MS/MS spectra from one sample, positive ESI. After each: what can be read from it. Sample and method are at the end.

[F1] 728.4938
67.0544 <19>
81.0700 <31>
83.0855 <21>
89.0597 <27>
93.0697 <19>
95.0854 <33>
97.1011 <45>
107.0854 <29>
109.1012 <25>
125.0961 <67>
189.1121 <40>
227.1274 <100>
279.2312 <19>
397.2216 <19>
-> Best ion formula, uncertain: C39H70NO11+. Observed at 331 s.
Annotated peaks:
67.0544 = C5H7+
81.0700 = C6H9+
83.0855 = C6H11+
93.0697 = C7H9+
95.0854 = C7H11+
97.1011 = C7H13+
107.0854 = C8H11+
109.1012 = C8H13+
189.1121 = C9H17O4+
227.1274 = C12H19O4+
279.2312 = C18H31O2+
397.2216 = C21H33O7+

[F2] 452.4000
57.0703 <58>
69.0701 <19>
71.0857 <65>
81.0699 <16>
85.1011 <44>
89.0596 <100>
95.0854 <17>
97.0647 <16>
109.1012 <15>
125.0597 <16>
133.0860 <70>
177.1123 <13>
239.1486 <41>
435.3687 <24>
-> Low-mass fragments fit 109.1012 C8H13+, 89.0596 C4H9O2+, 85.1011 C6H13+, 81.0699 C6H9+, 71.0857 C5H11+, 69.0701 C5H9+, 57.0703 C4H9+. Possible markers: 89.0596 (polyethylene glycol unit). Observed at 330 s.

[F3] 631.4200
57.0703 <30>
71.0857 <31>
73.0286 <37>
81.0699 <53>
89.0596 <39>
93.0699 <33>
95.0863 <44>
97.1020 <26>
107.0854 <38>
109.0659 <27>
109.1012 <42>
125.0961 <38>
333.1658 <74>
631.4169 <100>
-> Low-mass fragments fit 109.1012 C8H13+, 109.0659 C7H9O+, 97.1020 C7H13+, 95.0863 C7H11+, 93.0699 C7H9+, 89.0596 C4H9O2+, 81.0699 C6H9+, 73.0286 C3H5O2+, 71.0857 C5H11+, 57.0703 C4H9+. Possible markers: 89.0596 (polyethylene glycol unit). Candidate ion formulas, none certain: C37H59O8+ (score 0.27, explains 96%). Observed at 332 s.

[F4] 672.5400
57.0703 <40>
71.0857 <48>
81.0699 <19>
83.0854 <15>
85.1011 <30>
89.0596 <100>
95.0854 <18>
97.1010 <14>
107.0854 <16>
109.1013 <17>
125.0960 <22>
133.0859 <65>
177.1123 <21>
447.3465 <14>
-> [M+NH4]+ of C38H70O8; a weak lead is CCCCCCCCCCCCCCCCCCc1ccc(OCCOCCOCCOCCOCCOCCOCCO)cc1 or something close to it. (p = 0.52). Observed at 330 s.
Structure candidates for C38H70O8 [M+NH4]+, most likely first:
CCCCCCCCCCCCCCCCCCc1ccc(OCCOCCOCCOCCOCCOCCOCCO)cc1 26%
CCCCCCCCCOCCOCCOCCOCCOCCOCCOCCOc1ccc(CCCCCCCCC)cc1 (in silico) 5%
other 69%
Annotated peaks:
57.0703 = C4H9+
71.0857 = C5H11+
81.0699 = C6H9+
83.0854 = C6H11+
85.1011 = C6H13+
95.0854 = C7H11+
97.1010 = C7H13+
107.0854 = C8H11+
109.1013 = C8H13+

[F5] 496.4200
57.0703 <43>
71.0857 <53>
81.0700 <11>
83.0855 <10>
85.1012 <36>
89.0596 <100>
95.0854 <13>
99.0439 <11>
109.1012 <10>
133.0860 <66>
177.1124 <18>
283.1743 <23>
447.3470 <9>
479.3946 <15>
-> [M+NH4]+ of C26H54O7; a weak lead is 3,6,9,12,15,18-Hexaoxadotriacontan-1-ol, CCCCCCCCCCCCCCOCCOCCOCCOCCOCCOCCO or something close to it. Class: Organooxygen compounds. (p = 0.64). Observed at 331 s.
Structure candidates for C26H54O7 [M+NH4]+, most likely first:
3,6,9,12,15,18-Hexaoxadotriacontan-1-ol, CCCCCCCCCCCCCCOCCOCCOCCOCCOCCOCCO 64%
other 36%
Annotated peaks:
57.0703 = C4H9+
71.0857 = C5H11+
81.0700 = C6H9+
83.0855 = C6H11+
85.1012 = C6H13+
95.0854 = C7H11+
99.0439 = C5H7O2+
109.1012 = C8H13+
283.1743 = C12H27O7+
479.3946 = C26H55O7+ loss of NH3

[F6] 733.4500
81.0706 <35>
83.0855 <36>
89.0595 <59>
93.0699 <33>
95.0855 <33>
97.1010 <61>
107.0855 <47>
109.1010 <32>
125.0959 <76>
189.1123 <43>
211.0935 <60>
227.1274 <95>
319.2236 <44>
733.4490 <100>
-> Low-mass fragments fit 107.0855 C8H11+, 97.1010 C7H13+, 95.0855 C7H11+, 93.0699 C7H9+, 89.0595 C4H9O2+, 83.0855 C6H11+, 81.0706 C6H9+. Possible markers: 89.0595 (polyethylene glycol unit). Observed at 332 s.

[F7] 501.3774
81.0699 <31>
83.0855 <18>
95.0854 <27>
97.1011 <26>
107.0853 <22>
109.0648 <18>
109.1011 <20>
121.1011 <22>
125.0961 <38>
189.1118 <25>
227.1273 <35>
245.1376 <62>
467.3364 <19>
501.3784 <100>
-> [M+Na]+ of C26H54O7; a weak lead is 3,6,9,12,15,18-Hexaoxadotriacontan-1-ol, CCCCCCCCCCCCCCOCCOCCOCCOCCOCCOCCO or something close to it. Class: Organooxygen compounds. This ion alone may not settle the call. (p = 0.58). Observed at 332 s.
Annotated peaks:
81.0699 = C6H9+
83.0855 = C6H11+
95.0854 = C7H11+
97.1011 = C7H13+
107.0853 = C8H11+
109.0648 = C7H9O+
109.1011 = C8H13+
121.1011 = C9H13+
189.1118 = C9H17O4+
501.3784 = precursor

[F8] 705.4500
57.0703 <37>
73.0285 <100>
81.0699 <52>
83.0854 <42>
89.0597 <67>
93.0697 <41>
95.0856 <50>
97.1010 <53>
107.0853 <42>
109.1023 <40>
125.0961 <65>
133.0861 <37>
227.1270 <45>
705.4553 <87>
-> Low-mass fragments fit 109.1023 C8H13+, 97.1010 C7H13+, 95.0856 C7H11+, 89.0597 C4H9O2+, 83.0854 C6H11+, 81.0699 C6H9+, 73.0285 C3H5O2+, 57.0703 C4H9+. Possible markers: 89.0597 (polyethylene glycol unit). Observed at 332 s.

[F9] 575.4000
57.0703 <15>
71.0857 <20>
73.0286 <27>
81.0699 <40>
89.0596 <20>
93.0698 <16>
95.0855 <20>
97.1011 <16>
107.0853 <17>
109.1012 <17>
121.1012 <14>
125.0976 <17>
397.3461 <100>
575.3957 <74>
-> Best ion formula, uncertain: C30H56NO9+. The selected precursor is its M+1 isotope peak. (p = 0.63). Observed at 332 s.

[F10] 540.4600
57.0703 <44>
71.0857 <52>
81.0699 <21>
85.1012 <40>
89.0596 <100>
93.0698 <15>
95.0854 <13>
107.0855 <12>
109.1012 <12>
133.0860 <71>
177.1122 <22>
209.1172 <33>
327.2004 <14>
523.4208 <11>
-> Low-mass fragments fit 109.1012 C8H13+, 107.0855 C8H11+, 93.0698 C7H9+, 89.0596 C4H9O2+, 85.1012 C6H13+, 81.0699 C6H9+, 71.0857 C5H11+, 57.0703 C4H9+. Possible markers: 89.0596 (polyethylene glycol unit). Observed at 330 s.

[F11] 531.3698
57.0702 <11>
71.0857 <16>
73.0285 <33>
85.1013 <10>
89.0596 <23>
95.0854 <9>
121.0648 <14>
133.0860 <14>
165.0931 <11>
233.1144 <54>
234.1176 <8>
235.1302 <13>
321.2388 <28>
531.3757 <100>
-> Low-mass fragments fit 95.0854 C7H11+, 89.0596 C4H9O2+, 85.1013 C6H13+, 73.0285 C3H5O2+, 71.0857 C5H11+, 57.0702 C4H9+. Possible markers: 89.0596 (polyethylene glycol unit). Observed at 330 s.

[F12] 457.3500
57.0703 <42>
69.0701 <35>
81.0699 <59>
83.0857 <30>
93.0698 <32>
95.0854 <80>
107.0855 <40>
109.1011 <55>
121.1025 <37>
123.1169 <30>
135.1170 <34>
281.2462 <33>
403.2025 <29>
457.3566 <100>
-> Best ion formula, uncertain: C26H49O6+. This ion alone may not settle the call. (p = 0.69). Observed at 333 s.
Annotated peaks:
57.0703 = C4H9+
69.0701 = C5H9+
81.0699 = C6H9+
83.0857 = C6H11+
93.0698 = C7H9+
95.0854 = C7H11+
107.0855 = C8H11+
109.1011 = C8H13+
121.1025 = C9H13+
123.1169 = C9H15+
135.1170 = C10H15+
281.2462 = C18H33O2+
457.3566 = precursor

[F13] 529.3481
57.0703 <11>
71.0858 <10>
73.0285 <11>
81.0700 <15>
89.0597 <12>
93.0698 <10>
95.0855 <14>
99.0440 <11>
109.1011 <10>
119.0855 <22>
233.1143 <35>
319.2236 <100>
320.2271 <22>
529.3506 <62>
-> C30H50NaO6+; most likely C30H50O6 as [M+Na]+. No structure assigned. (p = 0.77). Observed at 333 s.
Annotated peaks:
57.0703 = C4H9+
71.0858 = C5H11+
73.0285 = C3H5O2+
81.0700 = C6H9+
93.0698 = C7H9+
95.0855 = C7H11+
99.0440 = C5H7O2+
109.1011 = C8H13+
119.0855 = C9H11+
233.1143 = C12H18NaO3+
529.3506 = precursor

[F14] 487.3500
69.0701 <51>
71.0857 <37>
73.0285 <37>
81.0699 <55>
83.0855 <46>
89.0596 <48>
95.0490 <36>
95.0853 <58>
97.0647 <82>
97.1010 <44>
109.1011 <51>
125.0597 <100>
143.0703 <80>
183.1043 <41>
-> Low-mass fragments fit 97.1010 C7H13+, 89.0596 C4H9O2+, 83.0855 C6H11+, 81.0699 C6H9+, 73.0285 C3H5O2+, 71.0857 C5H11+, 69.0701 C5H9+. Possible markers: 89.0596 (polyethylene glycol unit). Observed at 331 s.

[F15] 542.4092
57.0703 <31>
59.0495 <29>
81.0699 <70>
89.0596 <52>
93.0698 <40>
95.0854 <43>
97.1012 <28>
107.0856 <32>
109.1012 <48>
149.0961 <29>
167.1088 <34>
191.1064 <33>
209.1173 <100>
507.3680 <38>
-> Low-mass fragments fit 109.1012 C8H13+, 107.0856 C8H11+, 97.1012 C7H13+, 93.0698 C7H9+, 89.0596 C4H9O2+, 81.0699 C6H9+, 59.0495 C3H7O+, 57.0703 C4H9+. Possible markers: 89.0596 (polyethylene glycol unit). Candidate ion formulas, none certain: C30H56NO7+ (score 0.12, explains 95%). Observed at 333 s.

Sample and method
Species: Homo sapiens
MS platform: Q Exactive
Study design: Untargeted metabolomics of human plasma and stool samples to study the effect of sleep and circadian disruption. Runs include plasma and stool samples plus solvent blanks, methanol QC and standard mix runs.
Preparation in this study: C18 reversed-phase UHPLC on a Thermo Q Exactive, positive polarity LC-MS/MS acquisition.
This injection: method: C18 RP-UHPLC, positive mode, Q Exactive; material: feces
Title: ONR HumanStudy
Repository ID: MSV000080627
